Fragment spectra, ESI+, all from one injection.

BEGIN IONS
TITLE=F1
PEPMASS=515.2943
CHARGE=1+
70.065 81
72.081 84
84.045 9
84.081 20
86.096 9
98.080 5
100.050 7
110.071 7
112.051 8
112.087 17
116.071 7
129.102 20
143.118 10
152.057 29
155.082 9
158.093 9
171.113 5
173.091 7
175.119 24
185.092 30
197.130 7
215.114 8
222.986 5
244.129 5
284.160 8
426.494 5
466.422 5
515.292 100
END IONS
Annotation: Fragments with one fitting formula: 171.113 C8H15N2O2+, 155.082 C7H11N2O2+, 143.118 C7H15N2O+, 116.071 C5H10NO2+, 112.087 C5H10N3+, 112.051 C4H6N3O+, 110.071 C5H8N3+, 100.050 C3H6N3O+, 86.096 C5H12N+, 84.081 C5H10N+, 84.045 C4H6NO+, 72.081 C4H10N+, 70.065 C4H8N+. tR 40 s.

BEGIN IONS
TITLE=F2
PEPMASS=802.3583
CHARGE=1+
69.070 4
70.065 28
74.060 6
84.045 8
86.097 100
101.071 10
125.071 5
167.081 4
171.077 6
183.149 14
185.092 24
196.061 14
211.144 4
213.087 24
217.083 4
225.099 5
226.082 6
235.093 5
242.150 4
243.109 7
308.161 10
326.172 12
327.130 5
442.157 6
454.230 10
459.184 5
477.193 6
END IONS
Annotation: Likely formula C32H51N9O15 ([M+H]+, ion C32H52N9O15+). Confidence 0.76. tR 42 s.
Peak assignments: 308.161 = C15H22N3O4+ | 242.150 = C11H20N3O3+ | 226.082 = C9H12N3O4+ | 225.099 = C9H13N4O3+ | 213.087 = C9H13N2O4+ | 211.144 = C11H19N2O2+ | 196.061 = C9H10NO4+ | 185.092 = C8H13N2O3+ | 183.149 = C10H19N2O+ | 171.077 = C7H11N2O3+ | 167.081 = C8H11N2O2+ | 125.071 = C6H9N2O+ | 101.071 = C4H9N2O+ | 86.097 = C5H12N+ | 84.045 = C4H6NO+ | 74.060 = C3H8NO+ | 70.065 = C4H8N+
Structure candidates for C32H51N9O15 [M+H]+, most likely first: CCC(C)C(NC(=O)C1CCCN1C(=O)C(N)CC(=O)O)C(=O)NC(CCC(N)=O)C(=O)NC(CC(N)=O)C(=O)NC(C(=O)NC(CC(=O)O)C(=O)O)C(C)O (in silico) (0.17) | none of these (0.83)

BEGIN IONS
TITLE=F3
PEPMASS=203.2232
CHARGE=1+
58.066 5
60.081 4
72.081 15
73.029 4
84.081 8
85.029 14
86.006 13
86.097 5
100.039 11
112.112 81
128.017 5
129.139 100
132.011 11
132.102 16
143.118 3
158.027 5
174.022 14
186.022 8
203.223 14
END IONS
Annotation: C10H26N4, seen as [M+H]+; assigned to Spermine, NCCCNCCCCNCCCN. Some main peaks are unassigned, so the spectrum may be mixed. tR 43 s.
